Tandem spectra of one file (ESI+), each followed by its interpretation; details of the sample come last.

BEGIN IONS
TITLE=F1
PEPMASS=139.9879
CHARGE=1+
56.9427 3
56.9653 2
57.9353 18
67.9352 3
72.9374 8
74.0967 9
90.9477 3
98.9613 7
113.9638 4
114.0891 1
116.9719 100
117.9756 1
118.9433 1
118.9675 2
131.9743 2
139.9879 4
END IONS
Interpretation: Likely inorganic or metal-containing ion. A better scan would help confirm this. (p = 0.78). Elutes at 433 s.

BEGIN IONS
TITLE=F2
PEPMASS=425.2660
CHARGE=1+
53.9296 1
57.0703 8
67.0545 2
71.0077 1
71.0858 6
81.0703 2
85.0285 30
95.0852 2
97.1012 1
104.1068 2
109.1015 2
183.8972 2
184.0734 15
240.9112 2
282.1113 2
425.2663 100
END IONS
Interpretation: Fragments with one fitting formula: 85.0285 C4H5O2+, 71.0858 C5H11+, 57.0703 C4H9+. Candidate ion formulas, none certain: C25H38NaO4+ (75% of fragment height). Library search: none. Elutes at 437 s.

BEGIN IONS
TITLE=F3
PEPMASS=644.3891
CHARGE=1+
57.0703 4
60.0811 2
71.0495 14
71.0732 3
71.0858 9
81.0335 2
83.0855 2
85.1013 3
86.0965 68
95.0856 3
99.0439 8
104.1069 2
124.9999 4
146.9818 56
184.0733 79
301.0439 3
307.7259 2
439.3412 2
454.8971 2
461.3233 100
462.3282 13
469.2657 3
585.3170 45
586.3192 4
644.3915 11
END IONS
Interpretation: Precursor loses C3H9N to 585.3170. Peaks explained: 461.3233 C26H46NaO5+, 146.9818 C2H5NaO4P+, 86.0965 C5H12N+. Composition C31H60NNaO9P+; not identified further. Likely class: Glycerophospholipids. (p = 1.00). Elutes at 436 s.

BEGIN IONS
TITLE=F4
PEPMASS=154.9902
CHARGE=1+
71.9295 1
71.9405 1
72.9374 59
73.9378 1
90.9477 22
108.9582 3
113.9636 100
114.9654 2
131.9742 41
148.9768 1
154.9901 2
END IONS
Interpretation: Likely inorganic or metal-containing ion. (p = 0.80). Elutes at 438 s.

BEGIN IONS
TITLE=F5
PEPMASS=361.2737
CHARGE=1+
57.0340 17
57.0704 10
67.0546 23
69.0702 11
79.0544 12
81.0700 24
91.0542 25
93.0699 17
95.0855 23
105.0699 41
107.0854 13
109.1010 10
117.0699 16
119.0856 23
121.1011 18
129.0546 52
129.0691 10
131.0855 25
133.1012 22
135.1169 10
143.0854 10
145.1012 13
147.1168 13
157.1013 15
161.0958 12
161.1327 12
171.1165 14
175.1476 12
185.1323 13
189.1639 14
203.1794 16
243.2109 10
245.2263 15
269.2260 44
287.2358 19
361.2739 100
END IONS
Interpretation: Peaks explained: 269.2260 C20H29+, 129.0546 C6H9O3+, 105.0699 C8H9+. Likely the lipid MG 20:4 (C23H38O4, [M+H-H2O]+). (p = 0.71). Elutes at 439 s.

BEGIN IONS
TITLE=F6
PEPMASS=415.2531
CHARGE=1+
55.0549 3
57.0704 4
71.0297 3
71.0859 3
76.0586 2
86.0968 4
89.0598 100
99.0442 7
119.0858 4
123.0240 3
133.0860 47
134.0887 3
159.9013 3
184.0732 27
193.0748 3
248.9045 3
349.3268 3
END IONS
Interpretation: Peaks explained: 133.0860 C6H13O3+, 99.0442 C5H7O2+, 89.0598 C4H9O2+. [M+H]+ of C18H38O10; best candidate, uncertain: Nonaethylene glycol, OCCOCCOCCOCCOCCOCCOCCOCCOCCO. (p = 0.54). Elutes at 440 s.
Possible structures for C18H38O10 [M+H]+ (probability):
- Nonaethylene glycol, OCCOCCOCCOCCOCCOCCOCCOCCOCCO: 0.54
- none of these: 0.46

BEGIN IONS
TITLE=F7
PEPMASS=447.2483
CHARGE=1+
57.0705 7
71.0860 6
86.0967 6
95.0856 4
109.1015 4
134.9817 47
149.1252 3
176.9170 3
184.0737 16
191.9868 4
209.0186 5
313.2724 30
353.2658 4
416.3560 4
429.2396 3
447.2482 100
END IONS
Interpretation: Fragments with one fitting formula: 86.0967 C5H12N+, 71.0860 C5H11+, 57.0705 C4H9+. Formula: undetermined. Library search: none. Elutes at 439 s.

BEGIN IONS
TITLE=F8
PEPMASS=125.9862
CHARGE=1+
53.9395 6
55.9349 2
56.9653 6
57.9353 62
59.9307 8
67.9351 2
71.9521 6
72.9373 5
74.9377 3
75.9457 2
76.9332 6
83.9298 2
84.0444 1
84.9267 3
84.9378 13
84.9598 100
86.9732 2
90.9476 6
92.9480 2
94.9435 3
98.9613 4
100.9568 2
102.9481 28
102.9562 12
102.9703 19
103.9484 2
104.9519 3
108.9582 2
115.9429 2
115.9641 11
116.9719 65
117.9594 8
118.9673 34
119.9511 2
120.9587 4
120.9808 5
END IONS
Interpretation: Likely inorganic or metal-containing ion. (p = 0.80). Elutes at 434 s.

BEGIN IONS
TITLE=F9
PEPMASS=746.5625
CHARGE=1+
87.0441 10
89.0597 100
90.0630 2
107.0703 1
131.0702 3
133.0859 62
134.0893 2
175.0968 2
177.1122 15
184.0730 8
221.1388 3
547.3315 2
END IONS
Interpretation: Ion formula probably C37H80NO13+. Likely class: Organooxygen compounds. (p = 0.66). Elutes at 436 s.
Possible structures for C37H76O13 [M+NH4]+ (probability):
- CCCCCCCCCCCCCOCCOCCOCCOCCOCCOCCOCCOCCOCCOCCOCCOCCO: 0.16
- CCCCCCCCCCCC(C)OCCOCCOCCOCCOCCOCCOCCOCCOCCOCCOCCOCCO (in silico): 0.06
- none of these: 0.78

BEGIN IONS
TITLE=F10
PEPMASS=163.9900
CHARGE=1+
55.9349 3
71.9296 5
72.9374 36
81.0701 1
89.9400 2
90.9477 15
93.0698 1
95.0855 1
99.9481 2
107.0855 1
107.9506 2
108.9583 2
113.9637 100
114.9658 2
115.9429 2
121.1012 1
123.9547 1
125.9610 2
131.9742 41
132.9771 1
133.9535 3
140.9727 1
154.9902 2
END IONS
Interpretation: Likely inorganic or metal-containing ion. (p = 0.80). Elutes at 439 s.

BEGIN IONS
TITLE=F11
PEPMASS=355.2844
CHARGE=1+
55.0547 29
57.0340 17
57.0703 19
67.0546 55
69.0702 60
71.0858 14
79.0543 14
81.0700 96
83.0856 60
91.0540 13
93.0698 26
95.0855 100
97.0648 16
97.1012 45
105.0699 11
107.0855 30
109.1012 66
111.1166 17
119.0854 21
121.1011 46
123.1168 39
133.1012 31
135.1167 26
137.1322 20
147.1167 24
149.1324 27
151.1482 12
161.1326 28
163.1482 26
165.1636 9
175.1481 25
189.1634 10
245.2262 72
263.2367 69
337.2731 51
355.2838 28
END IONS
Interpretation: Precursor loses H2O to 337.2731. Assigned ions: 245.2262 C18H29+, 95.0855 C7H11+, 81.0700 C6H9+. C21H39O4+; most likely C21H38O4 as [M+H]+. No structure assigned. (p = 0.97). Elutes at 440 s.

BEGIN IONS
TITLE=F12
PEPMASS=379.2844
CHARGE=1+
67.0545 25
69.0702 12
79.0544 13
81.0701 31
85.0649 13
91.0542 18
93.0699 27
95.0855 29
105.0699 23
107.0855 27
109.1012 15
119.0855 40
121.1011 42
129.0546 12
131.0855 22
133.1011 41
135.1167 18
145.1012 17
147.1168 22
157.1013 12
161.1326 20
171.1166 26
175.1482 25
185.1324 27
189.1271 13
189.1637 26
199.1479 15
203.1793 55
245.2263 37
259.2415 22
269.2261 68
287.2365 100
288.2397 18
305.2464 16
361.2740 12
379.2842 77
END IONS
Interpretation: Precursor loses H2O to 361.2740. Fragment formulas: 287.2365 C20H31O+, 269.2261 C20H29+, 203.1793 C15H23+, 133.1011 C10H13+, 121.1011 C9H13+, 119.0855 C9H11+. C23H39O4+; most likely C23H38O4 as [M+H]+. No structure assigned. Likely class: Glycerolipids. (p = 0.99). Elutes at 441 s.

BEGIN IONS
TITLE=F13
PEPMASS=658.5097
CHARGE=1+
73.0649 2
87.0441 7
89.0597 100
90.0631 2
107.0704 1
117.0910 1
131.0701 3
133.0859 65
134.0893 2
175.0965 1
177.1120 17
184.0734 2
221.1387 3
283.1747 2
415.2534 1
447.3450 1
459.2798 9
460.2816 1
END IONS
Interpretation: Assigned ions: 459.2798 C20H43O11+, 177.1120 C8H17O4+, 133.0859 C6H13O3+, 89.0597 C4H9O2+. C33H72NO11+; most likely C33H68O11 as [M+NH4]+. No structure assigned. Likely class: Organooxygen compounds. (p = 0.78). Elutes at 439 s.
Possible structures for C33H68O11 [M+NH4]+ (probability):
- C13-Alcohol-10-ethoxylate, CCCCCCCCCCCCCOCCOCCOCCOCCOCCOCCOCCOCCOCCOCCO: 0.23
- CCCCCCCCCCCC(C)OCCOCCOCCOCCOCCOCCOCCOCCOCCOCCO: 0.20
- CC(C)CCCCCCCCCCOCCOCCOCCOCCOCCOCCOCCOCCOCCOCCO: 0.05
- none of these: 0.52

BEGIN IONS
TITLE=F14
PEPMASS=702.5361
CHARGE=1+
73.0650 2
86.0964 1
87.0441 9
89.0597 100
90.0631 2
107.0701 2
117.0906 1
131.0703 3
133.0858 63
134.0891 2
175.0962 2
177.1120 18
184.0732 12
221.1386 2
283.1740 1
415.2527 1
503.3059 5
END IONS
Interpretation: C35H76NO12+; most likely C35H72O12 as [M+NH4]+. No structure assigned. Likely class: Organooxygen compounds. (p = 0.85). Elutes at 437 s.
Possible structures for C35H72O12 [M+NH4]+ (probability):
- CCCCCCCCCCCCCOCCOCCOCCOCCOCCOCCOCCOCCOCCOCCOCCO: 0.46
- CC(C)CCCCCCCCCCOCCOCCOCCOCCOCCOCCOCCOCCOCCOCCOCCO: 0.04
- none of these: 0.50

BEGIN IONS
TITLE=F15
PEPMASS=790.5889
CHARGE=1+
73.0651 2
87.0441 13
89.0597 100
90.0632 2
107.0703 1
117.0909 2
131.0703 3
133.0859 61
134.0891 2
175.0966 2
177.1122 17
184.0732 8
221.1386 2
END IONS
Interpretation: Ion formula probably C39H84NO14+. (p = 0.58). Elutes at 434 s.
Possible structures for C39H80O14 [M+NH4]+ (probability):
- CCCCCCCCCCCCCOCCOCCOCCOCCOCCOCCOCCOCCOCCOCCOCCOCCOCCO: 0.47
- none of these: 0.53

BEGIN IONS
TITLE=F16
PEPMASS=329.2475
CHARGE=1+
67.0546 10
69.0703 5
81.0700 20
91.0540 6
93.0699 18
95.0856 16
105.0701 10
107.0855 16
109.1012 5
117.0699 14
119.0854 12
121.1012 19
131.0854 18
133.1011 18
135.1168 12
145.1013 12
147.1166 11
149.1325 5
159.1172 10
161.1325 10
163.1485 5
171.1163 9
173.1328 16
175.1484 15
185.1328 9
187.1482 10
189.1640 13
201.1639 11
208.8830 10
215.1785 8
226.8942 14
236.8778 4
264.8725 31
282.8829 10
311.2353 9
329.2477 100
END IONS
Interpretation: Composition C22H33O2+; not identified further. (p = 1.00). Elutes at 435 s.

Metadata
Organism: Mus musculus
Mass spectrometer: Q Exactive
Material: kidney
Extract: methanol-water (1:1)
Method: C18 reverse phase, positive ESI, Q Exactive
Sex: female
Study: ABX 3D Mouse Plates 17-21
